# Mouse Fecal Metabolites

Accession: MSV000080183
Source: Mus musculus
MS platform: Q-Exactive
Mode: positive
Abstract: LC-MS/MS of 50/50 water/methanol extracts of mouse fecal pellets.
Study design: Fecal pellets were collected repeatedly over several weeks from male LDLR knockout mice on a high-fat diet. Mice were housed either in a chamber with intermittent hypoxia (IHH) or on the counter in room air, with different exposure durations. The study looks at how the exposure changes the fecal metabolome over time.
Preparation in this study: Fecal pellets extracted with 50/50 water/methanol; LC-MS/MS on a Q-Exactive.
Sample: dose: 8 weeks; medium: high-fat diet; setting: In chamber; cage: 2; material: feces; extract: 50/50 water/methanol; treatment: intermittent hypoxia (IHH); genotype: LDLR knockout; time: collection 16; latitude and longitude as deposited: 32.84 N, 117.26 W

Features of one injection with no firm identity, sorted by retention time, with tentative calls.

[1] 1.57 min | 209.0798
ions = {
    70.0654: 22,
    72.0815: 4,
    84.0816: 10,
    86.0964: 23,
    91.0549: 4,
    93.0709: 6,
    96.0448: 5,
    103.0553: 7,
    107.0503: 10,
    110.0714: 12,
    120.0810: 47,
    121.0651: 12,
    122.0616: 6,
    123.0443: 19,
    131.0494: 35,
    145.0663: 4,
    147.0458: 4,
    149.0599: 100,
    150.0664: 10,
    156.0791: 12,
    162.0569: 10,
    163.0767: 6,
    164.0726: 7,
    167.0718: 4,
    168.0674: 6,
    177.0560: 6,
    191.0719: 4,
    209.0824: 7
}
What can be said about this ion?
Precursor loses C2H4O2 to 149.0599. Low-mass fragments fit 93.0709 C7H9+, 70.0654 C4H8N+. Possible markers: 70.0654 (proline immonium).

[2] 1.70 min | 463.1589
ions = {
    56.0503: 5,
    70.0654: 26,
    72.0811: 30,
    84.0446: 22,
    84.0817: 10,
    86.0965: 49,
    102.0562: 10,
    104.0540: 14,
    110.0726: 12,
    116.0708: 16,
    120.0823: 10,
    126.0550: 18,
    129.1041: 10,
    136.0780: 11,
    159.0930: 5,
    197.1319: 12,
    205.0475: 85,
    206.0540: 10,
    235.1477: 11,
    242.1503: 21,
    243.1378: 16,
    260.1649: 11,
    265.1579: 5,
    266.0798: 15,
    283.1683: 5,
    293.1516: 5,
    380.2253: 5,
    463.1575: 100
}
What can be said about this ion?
Tentative formulas, best first: C17H28N4O9P+ (score 0.08, explains 84%). Low-mass fragments fit 86.0965 C5H12N+, 72.0811 C4H10N+, 70.0654 C4H8N+. Possible markers: 86.0965 (leucine or isoleucine immonium), 70.0654 (proline immonium).

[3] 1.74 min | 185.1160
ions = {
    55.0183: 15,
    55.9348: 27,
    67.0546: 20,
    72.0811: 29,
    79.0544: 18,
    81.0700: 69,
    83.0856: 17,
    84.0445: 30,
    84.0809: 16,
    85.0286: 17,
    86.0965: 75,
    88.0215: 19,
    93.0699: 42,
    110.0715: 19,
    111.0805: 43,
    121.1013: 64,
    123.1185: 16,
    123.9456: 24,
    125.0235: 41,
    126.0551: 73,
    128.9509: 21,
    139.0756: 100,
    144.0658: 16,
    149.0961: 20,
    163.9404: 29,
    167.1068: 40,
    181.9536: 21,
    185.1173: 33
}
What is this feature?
Precursor loses H2O to 167.1068, 2 H2O to 149.0961, CH2O2 + H2O to 121.1013. Low-mass fragments fit 121.1013 C9H13+, 93.0699 C7H9+, 81.0700 C6H9+.

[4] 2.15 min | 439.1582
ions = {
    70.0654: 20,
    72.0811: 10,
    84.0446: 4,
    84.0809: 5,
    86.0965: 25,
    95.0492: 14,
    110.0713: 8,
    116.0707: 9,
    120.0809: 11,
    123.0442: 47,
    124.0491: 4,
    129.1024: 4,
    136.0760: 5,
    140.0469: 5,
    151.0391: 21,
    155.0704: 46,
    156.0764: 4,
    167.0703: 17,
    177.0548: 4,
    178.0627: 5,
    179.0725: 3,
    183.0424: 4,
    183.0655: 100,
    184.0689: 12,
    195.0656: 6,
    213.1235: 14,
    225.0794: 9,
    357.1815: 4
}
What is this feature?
Low-mass fragments fit 120.0809 C8H10N+, 86.0965 C5H12N+, 70.0654 C4H8N+. Possible markers: 86.0965 (leucine or isoleucine immonium), 70.0654 (proline immonium).

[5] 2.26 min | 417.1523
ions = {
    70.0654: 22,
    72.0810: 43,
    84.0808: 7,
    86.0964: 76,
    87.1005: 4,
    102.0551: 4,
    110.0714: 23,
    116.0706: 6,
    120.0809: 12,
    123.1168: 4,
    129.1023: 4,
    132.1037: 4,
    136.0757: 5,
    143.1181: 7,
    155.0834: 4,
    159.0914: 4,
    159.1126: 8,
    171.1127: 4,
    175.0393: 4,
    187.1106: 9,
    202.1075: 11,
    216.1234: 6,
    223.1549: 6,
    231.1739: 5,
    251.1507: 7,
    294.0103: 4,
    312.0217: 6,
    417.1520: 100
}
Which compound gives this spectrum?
Low-mass fragments fit 86.0964 C5H12N+, 72.0810 C4H10N+, 70.0654 C4H8N+. Possible markers: 86.0964 (leucine or isoleucine immonium), 70.0654 (proline immonium).

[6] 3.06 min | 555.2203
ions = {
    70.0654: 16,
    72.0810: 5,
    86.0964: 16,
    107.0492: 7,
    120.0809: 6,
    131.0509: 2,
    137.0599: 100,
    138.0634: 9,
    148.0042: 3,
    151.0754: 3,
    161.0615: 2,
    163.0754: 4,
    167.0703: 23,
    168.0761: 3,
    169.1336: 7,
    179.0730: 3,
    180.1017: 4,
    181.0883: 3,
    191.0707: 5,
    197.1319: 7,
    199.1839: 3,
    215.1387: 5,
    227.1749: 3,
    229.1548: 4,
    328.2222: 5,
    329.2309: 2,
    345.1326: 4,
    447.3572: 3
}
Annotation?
Low-mass fragments fit 120.0809 C8H10N+, 86.0964 C5H12N+, 70.0654 C4H8N+. Possible markers: 86.0964 (leucine or isoleucine immonium), 70.0654 (proline immonium).

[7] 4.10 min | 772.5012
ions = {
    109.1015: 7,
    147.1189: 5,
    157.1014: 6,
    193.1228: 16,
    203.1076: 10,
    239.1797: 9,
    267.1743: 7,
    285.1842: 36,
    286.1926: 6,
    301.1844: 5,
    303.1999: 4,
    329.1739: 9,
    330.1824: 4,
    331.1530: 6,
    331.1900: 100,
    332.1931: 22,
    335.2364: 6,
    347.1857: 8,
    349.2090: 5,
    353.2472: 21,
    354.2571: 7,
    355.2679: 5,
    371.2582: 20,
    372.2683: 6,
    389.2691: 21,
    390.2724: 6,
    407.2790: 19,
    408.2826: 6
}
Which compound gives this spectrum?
Low-mass fragments fit 157.1014 C12H13+, 109.1015 C8H13+.

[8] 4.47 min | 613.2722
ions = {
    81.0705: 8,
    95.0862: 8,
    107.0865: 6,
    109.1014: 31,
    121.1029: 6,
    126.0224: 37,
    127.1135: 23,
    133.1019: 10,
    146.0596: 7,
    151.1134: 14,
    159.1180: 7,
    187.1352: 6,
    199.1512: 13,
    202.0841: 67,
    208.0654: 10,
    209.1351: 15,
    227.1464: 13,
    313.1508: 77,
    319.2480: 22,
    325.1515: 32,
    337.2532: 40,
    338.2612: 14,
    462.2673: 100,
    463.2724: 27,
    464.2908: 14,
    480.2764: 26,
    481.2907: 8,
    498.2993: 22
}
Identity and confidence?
Low-mass fragments fit 133.1019 C10H13+, 109.1014 C8H13+, 81.0705 C6H9+.
